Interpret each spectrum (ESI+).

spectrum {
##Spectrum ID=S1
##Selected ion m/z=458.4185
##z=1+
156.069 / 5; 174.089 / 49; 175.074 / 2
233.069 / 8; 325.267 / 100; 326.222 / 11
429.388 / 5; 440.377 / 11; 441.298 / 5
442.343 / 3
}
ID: Composition C27H56NO4+; not identified further. A better scan would help confirm this. Eluted at 2505 s.

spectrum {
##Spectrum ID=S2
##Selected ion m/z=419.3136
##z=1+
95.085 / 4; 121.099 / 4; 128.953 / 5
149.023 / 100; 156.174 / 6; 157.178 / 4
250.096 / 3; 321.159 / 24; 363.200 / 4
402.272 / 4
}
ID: Ion C26H43O4+, likely [M+H]+ of C26H42O4; structure open. A better scan would help confirm this. Estimated probability 0.84. Eluted at 2547 s.
Possible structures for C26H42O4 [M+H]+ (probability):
- Diisononyl phthalate, CC(C)CCCCCCOC(=O)c1ccccc1C(=O)OCCCCCCC(C)C 30%
- Dinonyl phthalate, CCCCCCCCCOC(=O)c1ccccc1C(=O)OCCCCCCCCC 4%
- 2-octadecoxycarbonylbenzoic acid, CCCCCCCCCCCCCCCCCCOC(=O)c1ccccc1C(=O)O 3%
- not listed 63%
Assigned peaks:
- 95.085 = C7H11+
- 149.023 = C8H5O3+

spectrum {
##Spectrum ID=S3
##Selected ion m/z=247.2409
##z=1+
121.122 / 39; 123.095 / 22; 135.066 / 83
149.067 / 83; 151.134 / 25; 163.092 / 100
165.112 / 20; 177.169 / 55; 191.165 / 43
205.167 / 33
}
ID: Composition C18H31+; not identified further. A better scan would help confirm this. Some main peaks are unassigned, so the spectrum may be mixed. Eluted at 2550 s.

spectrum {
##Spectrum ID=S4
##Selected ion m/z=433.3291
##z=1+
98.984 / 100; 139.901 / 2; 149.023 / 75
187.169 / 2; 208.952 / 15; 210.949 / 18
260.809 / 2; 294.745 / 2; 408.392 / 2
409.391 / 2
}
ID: Best ion formula, uncertain: C27H45O4+. Some main peaks are unassigned, so the spectrum may be mixed. Eluted at 2550 s.

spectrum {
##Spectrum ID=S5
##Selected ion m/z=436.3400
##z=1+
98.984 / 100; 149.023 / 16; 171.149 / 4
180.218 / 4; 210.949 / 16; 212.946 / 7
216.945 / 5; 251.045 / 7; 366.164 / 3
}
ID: Best ion formula, uncertain: C26H46NO4+. Some main peaks are unassigned, so the spectrum may be mixed. Eluted at 2558 s.

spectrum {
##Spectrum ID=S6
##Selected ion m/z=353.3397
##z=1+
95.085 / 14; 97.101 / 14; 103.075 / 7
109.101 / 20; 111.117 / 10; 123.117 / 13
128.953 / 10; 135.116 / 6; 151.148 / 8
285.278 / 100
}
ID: Ion C23H45O2+, likely [M+H]+ of C23H44O2; structure open. Estimated probability 0.88. Eluted at 2561 s.
Assigned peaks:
- 95.085 = C7H11+
- 97.101 = C7H13+
- 103.075 = C5H11O2+
- 109.101 = C8H13+
- 111.117 = C8H15+
- 123.117 = C9H15+
- 135.116 = C10H15+
- 151.148 = C11H19+
- 285.278 = C18H37O2+ (loss of C5H8)

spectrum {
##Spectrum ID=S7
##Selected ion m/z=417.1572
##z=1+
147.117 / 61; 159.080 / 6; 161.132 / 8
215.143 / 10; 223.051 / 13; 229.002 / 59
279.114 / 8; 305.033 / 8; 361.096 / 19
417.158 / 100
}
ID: [M+H]+ of C19H30O6P2; a weak lead is CC(C)(C)c1ccc(OP2OCC3(COP(O)OC3)CO2)c(C(C)(C)C)c1 or something close to it. Estimated probability 0.51. Eluted at 2563 s.
Possible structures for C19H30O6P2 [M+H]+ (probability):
- CC(C)(C)c1ccc(OP2OCC3(COP(O)OC3)CO2)c(C(C)(C)C)c1 35%
- not listed 65%
Assigned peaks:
- 147.117 = C11H15+
- 159.080 = C11H11O+
- 161.132 = C12H17+
- 215.143 = C15H19O+
- 223.051 = C11H12O3P+ (loss of C8H19O3P)
- 229.002 = C5H11O6P2+ (loss of C14H20)
- 279.114 = C15H20O3P+ (loss of C4H11O3P)
- 305.033 = C11H15O6P2+ (loss of C8H16)
- 361.096 = C15H23O6P2+ (loss of C4H8)
- 417.158 = C19H31O6P2+ precursor

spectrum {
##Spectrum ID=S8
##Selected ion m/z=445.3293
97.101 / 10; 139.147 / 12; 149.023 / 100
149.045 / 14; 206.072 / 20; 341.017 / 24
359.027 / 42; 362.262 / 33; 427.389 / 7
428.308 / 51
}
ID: Best ion formula, uncertain: C28H45O4+. A better scan would help confirm this. Eluted at 2564 s.

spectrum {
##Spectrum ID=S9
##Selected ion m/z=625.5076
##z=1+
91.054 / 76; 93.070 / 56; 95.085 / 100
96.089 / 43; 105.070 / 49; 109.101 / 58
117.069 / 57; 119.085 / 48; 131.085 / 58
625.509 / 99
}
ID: Low-mass fragments fit 131.085 C10H11+, 119.085 C9H11+, 117.069 C9H9+, 109.101 C8H13+, 105.070 C8H9+, 95.085 C7H11+, 93.070 C7H9+, 91.054 C7H7+. Commonly read as 91.054 (benzyl or tropylium), though other structures fit. Eluted at 2571 s.

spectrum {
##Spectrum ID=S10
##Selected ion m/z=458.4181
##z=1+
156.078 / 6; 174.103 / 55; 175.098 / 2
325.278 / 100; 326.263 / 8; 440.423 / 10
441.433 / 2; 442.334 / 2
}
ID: Composition C27H56NO4+; not identified further. A better scan would help confirm this. Eluted at 2577 s.

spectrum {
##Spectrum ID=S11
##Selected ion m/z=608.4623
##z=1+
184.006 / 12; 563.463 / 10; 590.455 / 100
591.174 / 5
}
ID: Likely the lipid LPC 24:0 (C32H66NO7P, [M+H]+). Estimated probability 0.80. Eluted at 2598 s.
Assigned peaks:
- 590.455 = C32H65NO6P+ (loss of H2O)

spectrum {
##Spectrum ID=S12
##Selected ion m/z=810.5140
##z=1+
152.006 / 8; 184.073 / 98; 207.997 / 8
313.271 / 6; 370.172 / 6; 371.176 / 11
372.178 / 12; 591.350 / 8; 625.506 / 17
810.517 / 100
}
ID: A weak lead: PS 38:6, C44H74NO10P, [M+H]+. What was isolated is the M+2 isotope of that ion. Estimated probability 0.69. Eluted at 2631 s.

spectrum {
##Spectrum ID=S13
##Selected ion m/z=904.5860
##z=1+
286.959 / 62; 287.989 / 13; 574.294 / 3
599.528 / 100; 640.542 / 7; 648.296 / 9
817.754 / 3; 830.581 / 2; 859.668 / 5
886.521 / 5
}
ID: Best ion formula, uncertain: C47H87NO13P+. Estimated probability 0.51. Eluted at 2659 s.
Assigned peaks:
- 287.989 = C9H7NO8P+

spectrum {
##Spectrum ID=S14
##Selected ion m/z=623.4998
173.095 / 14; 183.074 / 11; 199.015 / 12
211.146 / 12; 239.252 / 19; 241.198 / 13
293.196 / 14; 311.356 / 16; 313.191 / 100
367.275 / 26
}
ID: Composition C41H67O4+; not identified further. A better scan would help confirm this. Some main peaks are unassigned, so the spectrum may be mixed. Eluted at 2677 s.

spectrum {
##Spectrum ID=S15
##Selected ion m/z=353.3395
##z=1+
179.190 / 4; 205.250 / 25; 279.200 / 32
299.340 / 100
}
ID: Best ion formula, uncertain: C23H45O2+. A better scan would help confirm this. Eluted at 2678 s.

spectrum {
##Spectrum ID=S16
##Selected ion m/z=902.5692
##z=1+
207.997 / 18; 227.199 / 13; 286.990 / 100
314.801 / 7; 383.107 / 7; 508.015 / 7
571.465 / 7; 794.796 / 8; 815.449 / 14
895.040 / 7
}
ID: Likely the lipid PI 38:5 (C47H81O13P, [M+NH4]+). Another ion of the same compound would help confirm this. Estimated probability 0.86. Eluted at 2695 s.
Assigned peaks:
- 227.199 = C14H27O2+

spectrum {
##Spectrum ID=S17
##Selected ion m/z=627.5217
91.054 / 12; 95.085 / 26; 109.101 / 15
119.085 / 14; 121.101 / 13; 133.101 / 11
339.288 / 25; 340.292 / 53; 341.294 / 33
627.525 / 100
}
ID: Low-mass fragments fit 133.101 C10H13+, 121.101 C9H13+, 119.085 C9H11+, 109.101 C8H13+, 95.085 C7H11+, 91.054 C7H7+. Commonly read as 91.054 (benzyl or tropylium), though other structures fit. Eluted at 2704 s.

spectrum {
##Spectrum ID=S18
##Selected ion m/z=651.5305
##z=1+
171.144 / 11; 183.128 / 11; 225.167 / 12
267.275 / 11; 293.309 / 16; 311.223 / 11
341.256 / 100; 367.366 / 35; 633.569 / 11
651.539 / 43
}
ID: Composition C43H71O4+; not identified further. A better scan would help confirm this. Some main peaks are unassigned, so the spectrum may be mixed. Eluted at 2719 s.

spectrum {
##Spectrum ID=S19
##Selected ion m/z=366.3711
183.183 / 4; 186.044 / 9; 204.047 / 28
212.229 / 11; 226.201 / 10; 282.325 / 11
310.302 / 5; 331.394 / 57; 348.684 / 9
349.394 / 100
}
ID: Composition C24H48NO+; not identified further. A better scan would help confirm this. Some main peaks are unassigned, so the spectrum may be mixed. Eluted at 2741 s.

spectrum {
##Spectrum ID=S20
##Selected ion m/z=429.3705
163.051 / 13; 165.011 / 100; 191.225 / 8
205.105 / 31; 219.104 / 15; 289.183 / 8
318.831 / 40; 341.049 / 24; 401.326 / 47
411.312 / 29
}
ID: Composition C29H49O2+; not identified further. A better scan would help confirm this. Some main peaks are unassigned, so the spectrum may be mixed. Eluted at 2748 s.

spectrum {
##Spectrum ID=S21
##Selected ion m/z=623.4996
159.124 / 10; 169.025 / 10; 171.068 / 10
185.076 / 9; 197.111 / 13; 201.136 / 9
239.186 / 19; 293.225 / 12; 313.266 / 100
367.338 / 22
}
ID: Composition C41H67O4+; not identified further. A better scan would help confirm this. Some main peaks are unassigned, so the spectrum may be mixed. Eluted at 2755 s.

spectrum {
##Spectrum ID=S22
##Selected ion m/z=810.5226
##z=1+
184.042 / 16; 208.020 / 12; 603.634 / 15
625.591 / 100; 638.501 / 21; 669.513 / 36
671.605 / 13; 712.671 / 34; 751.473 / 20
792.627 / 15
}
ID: Best ion formula, uncertain: C44H77NO10P+. Estimated probability 0.66. Eluted at 2771 s.
Possible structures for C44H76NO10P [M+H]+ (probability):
- PE(DiMe(11,3)/MonoMe(11,3)), CCCc1cc(C)c(CCCCCCCCCCC(=O)OC(COC(=O)CCCCCCCCCCc2oc(CCC)c(C)c2C)COP(=O)(O)OCCN)o1 6%
- PE(DiMe(11,3)/MonoMe(9,5)), CCCCCc1cc(C)c(CCCCCCCCC(=O)OC(COC(=O)CCCCCCCCCCc2oc(CCC)c(C)c2C)COP(=O)(O)OCCN)o1 4%
- PE(DiMe(9,3)/MonoMe(11,5)), CCCCCc1cc(C)c(CCCCCCCCCCC(=O)OC(COC(=O)CCCCCCCCc2oc(CCC)c(C)c2C)COP(=O)(O)OCCN)o1 4%
- not listed 86%
Assigned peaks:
- 625.591 = C43H77O2+ (loss of CNO8P)
- 638.501 = C38H71O5P+•
- 751.473 = C41H70NO9P+•

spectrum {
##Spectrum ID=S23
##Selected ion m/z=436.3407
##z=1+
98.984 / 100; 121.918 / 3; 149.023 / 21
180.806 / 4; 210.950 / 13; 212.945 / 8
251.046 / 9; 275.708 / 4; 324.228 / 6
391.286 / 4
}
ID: Best ion formula, uncertain: C26H46NO4+. Some main peaks are unassigned, so the spectrum may be mixed. Eluted at 2771 s.

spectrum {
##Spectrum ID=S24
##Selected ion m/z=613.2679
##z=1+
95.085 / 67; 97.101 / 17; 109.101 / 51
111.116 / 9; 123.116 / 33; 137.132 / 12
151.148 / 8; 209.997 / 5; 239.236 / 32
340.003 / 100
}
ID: Low-mass fragments fit 151.148 C11H19+, 137.132 C10H17+, 123.116 C9H15+, 109.101 C8H13+, 97.101 C7H13+, 95.085 C7H11+. Eluted at 2804 s.

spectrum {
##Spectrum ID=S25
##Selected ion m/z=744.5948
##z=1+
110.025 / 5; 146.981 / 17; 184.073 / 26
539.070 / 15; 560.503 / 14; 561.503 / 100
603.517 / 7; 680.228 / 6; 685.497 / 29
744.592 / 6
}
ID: Best ion formula, uncertain: C42H82NO9+. A better scan would help confirm this. Some main peaks are unassigned, so the spectrum may be mixed. Eluted at 2820 s.

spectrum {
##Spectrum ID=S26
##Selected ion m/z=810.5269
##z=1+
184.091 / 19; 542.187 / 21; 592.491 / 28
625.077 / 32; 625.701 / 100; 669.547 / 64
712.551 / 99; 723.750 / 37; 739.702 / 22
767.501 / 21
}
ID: Best ion formula, uncertain: C44H77NO10P+. A better scan would help confirm this. Eluted at 2837 s.

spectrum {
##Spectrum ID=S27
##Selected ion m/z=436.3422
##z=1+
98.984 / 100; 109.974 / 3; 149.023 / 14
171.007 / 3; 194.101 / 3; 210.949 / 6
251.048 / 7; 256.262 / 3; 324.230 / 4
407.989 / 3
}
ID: Best ion formula, uncertain: C26H46NO4+. Some main peaks are unassigned, so the spectrum may be mixed. Eluted at 2839 s.

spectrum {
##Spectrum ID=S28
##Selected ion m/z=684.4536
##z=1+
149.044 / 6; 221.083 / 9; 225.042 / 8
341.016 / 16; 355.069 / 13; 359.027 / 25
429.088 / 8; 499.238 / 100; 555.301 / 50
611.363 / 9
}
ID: Reads as siloxane background ion. Estimated probability 0.95. Eluted at 2849 s.

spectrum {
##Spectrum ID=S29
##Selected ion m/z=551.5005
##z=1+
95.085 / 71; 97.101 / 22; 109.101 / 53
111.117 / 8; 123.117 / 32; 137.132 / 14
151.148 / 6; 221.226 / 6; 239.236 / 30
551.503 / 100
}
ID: Composition C35H67O4+; not identified further. Estimated probability 1.00. Eluted at 2873 s.
Assigned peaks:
- 95.085 = C7H11+
- 97.101 = C7H13+
- 109.101 = C8H13+
- 111.117 = C8H15+
- 123.117 = C9H15+
- 137.132 = C10H17+
- 151.148 = C11H19+
- 221.226 = C16H29+
- 239.236 = C16H31O+
- 551.503 = C35H67O4+ precursor

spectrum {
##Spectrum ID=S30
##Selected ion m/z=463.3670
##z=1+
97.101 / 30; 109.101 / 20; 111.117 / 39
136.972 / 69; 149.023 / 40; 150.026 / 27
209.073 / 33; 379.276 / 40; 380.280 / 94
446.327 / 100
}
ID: Low-mass fragments fit 111.117 C8H15+, 109.101 C8H13+, 97.101 C7H13+. Eluted at 2883 s.

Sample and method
Organism: Mus musculus
Mass spectrometer: LTQ Orbitrap Velos
Preparation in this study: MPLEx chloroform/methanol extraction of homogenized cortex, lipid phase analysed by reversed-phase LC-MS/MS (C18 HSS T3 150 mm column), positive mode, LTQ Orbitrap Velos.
Sample: material: brain cortex; method: LC-MS/MS lipidomics, positive mode, C18 150 mm; treatment: West Nile virus E218A mutant; time: 1 days; extract: MPLEx chloroform/methanol, lipid phase; strain: C57BL/6J
Study: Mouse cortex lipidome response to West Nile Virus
